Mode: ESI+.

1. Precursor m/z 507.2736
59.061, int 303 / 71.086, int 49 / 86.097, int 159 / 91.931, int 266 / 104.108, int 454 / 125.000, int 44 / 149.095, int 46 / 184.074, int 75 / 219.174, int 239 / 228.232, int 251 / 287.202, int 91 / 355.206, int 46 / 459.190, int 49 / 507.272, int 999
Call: Low-mass fragments fit 104.108 C5H14NO+, 86.097 C5H12N+, 71.086 C5H11+, 59.061 C2H7N2+. Retention 243 s.

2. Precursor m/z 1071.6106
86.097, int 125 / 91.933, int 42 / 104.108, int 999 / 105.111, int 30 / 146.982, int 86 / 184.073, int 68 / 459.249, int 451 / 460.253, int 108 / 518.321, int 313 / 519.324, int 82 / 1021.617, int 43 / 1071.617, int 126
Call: Low-mass fragments fit 104.108 C5H14NO+, 86.097 C5H12N+. Retention 240 s.

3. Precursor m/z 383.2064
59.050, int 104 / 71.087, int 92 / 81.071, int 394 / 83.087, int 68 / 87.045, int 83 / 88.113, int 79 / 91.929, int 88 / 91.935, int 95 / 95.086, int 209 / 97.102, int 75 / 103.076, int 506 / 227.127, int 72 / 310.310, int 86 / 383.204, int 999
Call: [M+Na]+ of C18H32O7, probably Tributyl citrate, CCCCOC(=O)CC(O)(CC(=O)OCCCC)C(=O)OCCCC. This scan alone may not settle the call. Confidence 0.73. Retention 243 s.
Fragment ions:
- 383.204 C18H32NaO7+ (precursor)
- 103.076 C5H11O2+
- 97.102 C7H13+
- 95.086 C7H11+
- 87.045 C4H7O2+
- 83.087 C6H11+
- 81.071 C6H9+
- 71.087 C5H11+
- 59.050 C3H7O+
Chance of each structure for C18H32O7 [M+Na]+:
- 0.73 Tributyl citrate, CCCCOC(=O)CC(O)(CC(=O)OCCCC)C(=O)OCCCC
- 0.27 not listed

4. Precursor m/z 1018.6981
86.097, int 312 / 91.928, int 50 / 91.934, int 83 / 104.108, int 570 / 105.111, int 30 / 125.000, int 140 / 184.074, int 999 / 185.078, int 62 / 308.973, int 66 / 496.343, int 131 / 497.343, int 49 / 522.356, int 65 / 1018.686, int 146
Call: Low-mass fragments fit 104.108 C5H14NO+, 86.097 C5H12N+. Retention 240 s.

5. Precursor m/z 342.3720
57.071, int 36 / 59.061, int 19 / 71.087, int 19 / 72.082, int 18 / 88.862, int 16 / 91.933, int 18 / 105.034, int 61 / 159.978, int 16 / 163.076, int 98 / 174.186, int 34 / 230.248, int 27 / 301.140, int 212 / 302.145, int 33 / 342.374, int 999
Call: Low-mass fragments fit 174.186 C10H24NO+, 72.082 C4H10N+, 71.087 C5H11+, 59.061 C2H7N2+, 57.071 C4H9+. Retention 240 s.

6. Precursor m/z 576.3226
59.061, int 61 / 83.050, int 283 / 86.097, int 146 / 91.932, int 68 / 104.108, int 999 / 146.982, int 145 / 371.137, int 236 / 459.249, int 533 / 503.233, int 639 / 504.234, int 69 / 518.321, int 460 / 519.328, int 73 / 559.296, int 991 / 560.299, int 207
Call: Tentative formulas, best first: C25H46N5O10+ (score 0.13, explains 91%). Precursor loses NH3 to 559.296. Low-mass fragments fit 104.108 C5H14NO+, 86.097 C5H12N+, 59.061 C2H7N2+. Retention 242 s.

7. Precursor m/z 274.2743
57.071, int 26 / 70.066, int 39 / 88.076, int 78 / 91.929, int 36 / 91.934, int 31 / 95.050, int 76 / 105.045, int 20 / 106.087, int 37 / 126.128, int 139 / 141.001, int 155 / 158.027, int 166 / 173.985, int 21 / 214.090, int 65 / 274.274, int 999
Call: Composition C16H36NO2+; not identified further. Retention 241 s.

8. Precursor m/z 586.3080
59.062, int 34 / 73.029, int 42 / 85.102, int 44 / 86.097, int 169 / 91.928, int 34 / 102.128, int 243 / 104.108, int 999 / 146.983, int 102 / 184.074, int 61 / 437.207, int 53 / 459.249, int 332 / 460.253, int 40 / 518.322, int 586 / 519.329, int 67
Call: Low-mass fragments fit 104.108 C5H14NO+, 102.128 C6H16N+, 86.097 C5H12N+. Retention 241 s.

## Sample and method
Species: Homo sapiens
Mass spectrometer: Q-Exactive
Preparation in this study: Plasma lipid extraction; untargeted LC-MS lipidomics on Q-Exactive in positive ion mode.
Clinical group: early-stage lung cancer
Method: positive mode LC-MS, Q-Exactive
Material: plasma
Data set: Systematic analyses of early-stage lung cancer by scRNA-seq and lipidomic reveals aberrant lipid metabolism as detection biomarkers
